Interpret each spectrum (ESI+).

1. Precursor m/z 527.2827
56.050 6 C3H6N+
70.066 99 C4H8N+
72.081 9 C4H10N+
74.061 5 C3H8NO+
84.081 30 C5H10N+
86.097 100 C5H12N+
102.055 7 C4H8NO2+
104.053 6
125.072 8 C6H9N2O+
129.103 19 C6H13N2O+
133.061 7 C4H9N2O3+
143.180 5 C10H23+
183.150 6 C10H19N2O+
195.077 25 C9H11N2O3+
203.103 42
211.145 8 C11H19N2O2+
212.103 41 C9H14N3O3+
220.146 24 C12H18N3O+
226.157 5
226.227 5
244.166 7 C11H22N3O3+
266.150 43 C13H20N3O3+
289.001 5
299.857 5
307.178 7 C15H23N4O3+
308.161 54 C15H22N3O4+
313.899 6
325.187 54
411.019 5
Call: Tentative composition C23H39N6O8+. Estimated probability 0.78. It comes off at 1.9 min.

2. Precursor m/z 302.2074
56.050 2
70.066 11 C4H8N+
72.081 18 C4H10N+
74.060 1
84.045 6 C4H6NO+
84.081 9 C5H10N+
86.097 100 C5H12N+
87.100 4
102.055 2
110.072 4 C5H8N3+ (C9H20O4 lost)
118.086 7 C5H12NO2+ (C9H16N2O2 lost)
120.081 5 C8H10N+ (C6H18N2O4 lost)
127.088 1
129.103 4 C6H13N2O+ (C8H15NO3 lost)
130.087 2
132.103 1
143.118 12 C7H15N2O+ (C7H13NO3 lost)
147.113 5 C6H15N2O2+ (C8H13NO2 lost)
157.134 72 C8H17N2O+ (C6H11NO3 lost)
158.094 1
158.137 2
171.113 4
173.129 4
175.120 5
185.129 25 C9H17N2O2+ (C5H11NO2 lost)
231.172 4 C11H23N2O3+ (C3H5NO lost)
250.988 2
288.203 1
Call: Tentatively Ala-Ile-Val, CCC(C)C(NC(=O)C(C)N)C(=O)NC(C(=O)O)C(C)C or a related isomer (C14H27N3O4, [M+H]+). Estimated probability 0.56. It comes off at 2.0 min.
Candidates for C14H27N3O4 [M+H]+, with the chance of each: Ala-Ile-Val, CCC(C)C(NC(=O)C(C)N)C(=O)NC(C(=O)O)C(C)C, p=0.56; Ala-Leu-Val, CC(C)CC(NC(=O)C(C)N)C(=O)NC(C(=O)O)C(C)C, p=0.06; something else, p=0.38

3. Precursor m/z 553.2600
50.931 2
56.050 4 C3H6N+
57.052 2
70.066 20 C4H8N+
72.081 10 C4H10N+
83.061 3
84.045 6 C4H6NO+
84.081 14 C5H10N+
86.097 11 C5H12N+
100.050 3
101.072 3
104.053 6
110.071 100 C5H8N3+
120.081 3
129.103 14 C6H13N2O+
136.077 3
155.093 24 C6H11N4O+
169.060 3
186.088 5
201.902 3
211.146 3
221.105 3
248.115 3
249.099 12
257.159 3
266.125 26
285.156 7
288.110 7
305.138 3
316.074 3
323.146 5
359.184 5
381.334 3
394.221 11
422.216 15
Call: Tentative composition C22H38N6NaO9+. This ion alone may not settle the call. Estimated probability 0.63. It comes off at 2.0 min.

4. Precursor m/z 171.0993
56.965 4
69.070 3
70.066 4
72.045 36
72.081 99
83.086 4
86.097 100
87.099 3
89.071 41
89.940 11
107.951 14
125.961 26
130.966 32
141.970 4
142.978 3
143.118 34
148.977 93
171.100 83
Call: Unassigned. It comes off at 1.9 min.

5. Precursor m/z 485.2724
70.066 34 C4H8N+
72.081 18 C4H10N+
84.045 4 C4H6NO+
84.081 100 C5H10N+
86.097 23 C5H12N+
101.071 5 C4H9N2O+
102.055 5 C4H8NO2+
107.006 3
110.072 22 C5H8N3+
129.103 20 C6H13N2O+
155.118 21 C8H15N2O+
156.077 15 C6H10N3O2+
258.786 4
271.214 13 C13H27N4O2+
299.208 4 C14H27N4O3+ (C7H10N2O4 lost)
485.266 4
Call: Tentative composition C21H37N6O7+. A better scan would help confirm this. Estimated probability 0.59. It comes off at 1.9 min.

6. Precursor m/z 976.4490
70.065 69 C4H8N+
112.087 14 C5H10N3+
113.071 5 C5H9N2O+
115.087 8 C5H11N2O+
116.071 5 C5H10NO2+
120.081 100 C8H10N+
129.066 4
130.098 4 C5H12N3O+
140.082 16 C6H10N3O+
141.102 5 C7H13N2O+
155.082 4 C7H11N2O2+
157.059 3
158.093 14 C6H12N3O2+
166.098 4
175.119 52 C6H15N4O2+
177.102 4 C10H13N2O+
191.118 6 C11H15N2O+
205.097 4
212.139 8 C10H18N3O2+
219.114 7 C12H15N2O2+
231.114 4 C13H15N2O2+
236.732 4
255.146 43
272.172 22 C11H22N5O3+
276.134 17 C14H18N3O3+
302.150 5 C16H20N3O3+
326.183 4
343.210 44
359.121 4
434.201 4
458.238 8
596.313 4
612.058 4
Call: Tentatively CC(N)C(=O)NCC(=O)NC(Cc1ccccc1)C(=O)NC(C)C(=O)NCC(=O)NC(CC(=O)O)C(=O)NC(CC(=O)O)C(=O)NC(C)C(=O)N1CCCC1C(=O)NC(CCCN=C(N)N)C(=O)O or a related isomer (C41H61N13O15, [M+H]+). Estimated probability 0.51. It comes off at 2.0 min.
Candidates for C41H61N13O15 [M+H]+, with the chance of each: CC(N)C(=O)NCC(=O)NC(Cc1ccccc1)C(=O)NC(C)C(=O)NCC(=O)NC(CC(=O)O)C(=O)NC(CC(=O)O)C(=O)NC(C)C(=O)N1CCCC1C(=O)NC(CCCN=C(N)N)C(=O)O, p=0.29; something else, p=0.71

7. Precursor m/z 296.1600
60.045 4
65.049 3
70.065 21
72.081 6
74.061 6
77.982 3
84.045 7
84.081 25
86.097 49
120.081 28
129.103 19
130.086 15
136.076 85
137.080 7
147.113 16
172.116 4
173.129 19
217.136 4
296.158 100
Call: Formula candidates: C14H22N3O4+ 0.66. If right, neutral C14H21N3O4, [M+H]+. If C14H22N3O4+: fragment formulas: 173.129 C8H17N2O2+, 147.113 C6H15N2O2+, 136.076 C8H10NO+, 130.086 C6H12NO2+, 129.103 C6H13N2O+, 120.081 C8H10N+, 86.097 C5H12N+, 84.081 C5H10N+, 84.045 C4H6NO+, 74.061 C3H8NO+, 72.081 C4H10N+, 70.065 C4H8N+, 60.045 C2H6NO+. It comes off at 1.8 min.

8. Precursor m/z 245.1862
60.081 2
70.066 11 C4H8N+ (C8H17NO3 lost)
74.024 1
84.081 6 C5H10N+ (C7H15NO3 lost)
85.029 24 C4H5O2+ (C8H20N2O lost)
86.097 100 C5H12N+ (C7H13NO3 lost)
87.100 1
107.854 1
129.102 3
132.102 7 C6H14NO2+ (C6H11NO lost)
144.081 15
170.060 8
187.096 2
188.924 2
199.180 2
203.082 1
210.044 2
220.029 2
236.024 2
238.039 10
245.187 2 C12H25N2O3+ precursor
Call: Tentatively Leucylleucine, CC(C)CC(N)C(=O)NC(CC(C)C)C(=O)O or a related isomer (C12H24N2O3, [M+H]+). Estimated probability 0.54. It comes off at 1.7 min.
Candidates for C12H24N2O3 [M+H]+, with the chance of each: Leucylleucine, CC(C)CC(N)C(=O)NC(CC(C)C)C(=O)O, p=0.54; H-Leu-Ile-OH, CCC(C)C(NC(=O)C(N)CC(C)C)C(=O)O, p=0.05; H-Ile-Leu-OH, CCC(C)C(N)C(=O)NC(CC(C)C)C(=O)O, p=0.04; Isoleucylisoleucine, CCC(C)C(N)C(=O)NC(C(=O)O)C(C)CC, p=0.03; something else, p=0.34

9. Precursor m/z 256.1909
59.915 1
69.070 1 C5H9+ (C9H17NO3 lost)
70.066 3 C4H8N+ (C10H18O3 lost)
72.081 2 C4H10N+ (C10H16O3 lost)
83.061 1
84.045 1 C4H6NO+ (C10H20O2 lost)
84.081 3 C5H10N+ (C9H16O3 lost)
86.097 4 C5H12N+ (C9H14O3 lost)
110.071 2
129.102 1
135.940 1
140.069 23
220.170 5 C14H22NO+ (2 H2O lost)
238.181 17 C14H24NO2+ (H2O lost)
256.191 100 C14H26NO3+ precursor
Call: Tentative composition C14H26NO3+. Estimated probability 0.53. It comes off at 1.9 min.

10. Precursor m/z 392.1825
60.045 2
62.055 1
70.066 53 C4H8N+
72.081 14 C4H10N+
74.060 1
84.045 12 C4H6NO+
84.081 16 C5H10N+
86.097 29 C5H12N+
87.056 2
88.039 2
101.072 2
102.055 19 C4H8NO2+
110.071 9 C5H8N3+
116.071 86 C5H10NO2+
120.081 100 C8H10N+
121.084 3
129.102 18 C6H13N2O+
130.086 10 C6H12NO2+
136.076 2
142.061 2
147.113 9 C6H15N2O2+
149.023 2
169.134 2
173.129 2
175.119 3
186.092 8 C12H12NO+
204.103 2
217.136 2
227.103 6 C10H15N2O4+ (C9H11NO2 lost)
244.167 2
249.123 36 C13H17N2O3+ (C6H9NO3 lost)
277.119 20 C14H17N2O4+ (C5H9NO2 lost)
302.889 2
Call: Likely Phe-Glu-Pro, NC(Cc1ccccc1)C(=O)NC(CCC(=O)O)C(=O)N1CCCC1C(=O)O or a close isomer (C19H25N3O6, [M+H]+). Estimated probability 0.73. It comes off at 1.9 min.
Candidates for C19H25N3O6 [M+H]+, with the chance of each: Phe-Glu-Pro, NC(Cc1ccccc1)C(=O)NC(CCC(=O)O)C(=O)N1CCCC1C(=O)O, p=0.73; something else, p=0.27

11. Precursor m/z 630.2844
66.068 4
70.066 100 C4H8N+
72.081 17 C4H10N+
86.097 20 C5H12N+
101.071 6 C4H9N2O+
102.055 5 C4H8NO2+
112.087 10 C5H10N3+
115.087 20 C5H11N2O+
116.071 6 C5H10NO2+
120.081 6 C8H10N+
127.050 6 C5H7N2O2+
129.102 8 C6H13N2O+
136.076 5 C8H10NO+
140.082 18 C6H10N3O+
141.103 7 C7H13N2O+
146.167 4
147.113 6 C6H15N2O2+
158.093 25 C6H12N3O2+
173.056 36
175.119 57 C6H15N4O2+
212.140 7 C10H18N3O2+
255.146 63 C11H19N4O3+
272.171 6
288.082 25
326.183 5
343.209 63
351.070 5 C12H11N6O7+
458.237 26
520.454 5
630.285 57 C24H40N9O11+ precursor
Call: Ion C24H40N9O11+, likely [M+H]+ of C24H39N9O11; structure open. Estimated probability 0.82. It comes off at 2.0 min.

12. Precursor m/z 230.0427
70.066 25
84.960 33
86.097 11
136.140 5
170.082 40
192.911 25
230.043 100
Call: Tentative composition C10H9NNaO4+. This ion alone may not settle the call. It comes off at 1.8 min.

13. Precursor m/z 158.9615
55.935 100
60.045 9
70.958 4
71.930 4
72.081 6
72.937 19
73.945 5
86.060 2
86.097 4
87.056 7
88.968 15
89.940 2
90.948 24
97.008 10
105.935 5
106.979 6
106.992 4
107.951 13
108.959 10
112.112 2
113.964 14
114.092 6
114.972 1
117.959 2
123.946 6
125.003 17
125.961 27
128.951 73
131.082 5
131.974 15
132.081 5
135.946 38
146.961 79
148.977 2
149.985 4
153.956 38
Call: Likely inorganic or metal-containing ion. Estimated probability 0.80. It comes off at 2.0 min.

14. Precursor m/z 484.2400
56.050 7 C3H6N+
70.065 38 C4H8N+
74.090 5
77.986 6
84.045 6 C4H6NO+
84.081 49 C5H10N+
86.097 15 C5H12N+
110.072 31 C5H8N3+
129.102 9 C6H13N2O+
137.123 7
156.077 10 C6H10N3O2+
337.183 10
452.844 8
466.227 25 C19H33N5NaO7+ (H2O lost)
484.238 100 C19H35N5NaO8+ precursor
Call: Tentative composition C19H35N5NaO8+. This ion alone may not settle the call. Estimated probability 0.58. It comes off at 1.8 min.

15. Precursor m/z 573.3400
60.056 6
70.066 57 C4H8N+
72.081 8 C4H10N+
84.045 3
84.081 5 C5H10N+
86.097 100 C5H12N+
110.072 4 C5H8N3+
112.087 6 C5H10N3+
115.087 5 C5H11N2O+
116.071 5 C5H10NO2+
129.102 9 C6H13N2O+
130.051 4 C5H8NO3+
144.076 7 C5H10N3O2+
147.113 6 C6H15N2O2+
158.093 8 C6H12N3O2+
171.113 6 C8H15N2O2+
175.119 42 C6H15N4O2+
185.092 22 C8H13N2O3+
185.129 6 C9H17N2O2+
186.824 3
215.139 4 C10H19N2O3+
231.062 5
242.151 8 C11H20N3O3+
259.140 8 C10H19N4O4+
299.336 3
312.676 4
573.337 85 C24H45N8O8+ precursor
Call: Tentative composition C24H45N8O8+. Estimated probability 0.64. It comes off at 2.0 min.

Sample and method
Organism or sample type: Mus musculus
Mass spectrometer: Q Exactive
Study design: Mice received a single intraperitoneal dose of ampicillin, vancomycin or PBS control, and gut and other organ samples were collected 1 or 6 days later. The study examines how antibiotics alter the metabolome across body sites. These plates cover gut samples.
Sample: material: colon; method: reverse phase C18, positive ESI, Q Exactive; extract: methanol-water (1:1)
Data set: ABX 3D Mouse Plates 1-16
Tags: 3DMouse
Repository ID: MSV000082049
